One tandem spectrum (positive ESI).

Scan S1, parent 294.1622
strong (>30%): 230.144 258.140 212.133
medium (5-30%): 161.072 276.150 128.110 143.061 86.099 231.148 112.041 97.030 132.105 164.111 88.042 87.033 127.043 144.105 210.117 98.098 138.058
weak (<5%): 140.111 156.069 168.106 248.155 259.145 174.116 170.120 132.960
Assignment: Losses from the precursor: H2O to 276.150, 2 H2O to 258.140. No formula scored well. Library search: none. Retention time: 0.5 min.

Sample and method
Mass spectrometer: impact
Run details: time: 72 h; setting: static 24-well plate, 37 C; run type: medium control; medium: SCFM1 artificial sputum medium
Title: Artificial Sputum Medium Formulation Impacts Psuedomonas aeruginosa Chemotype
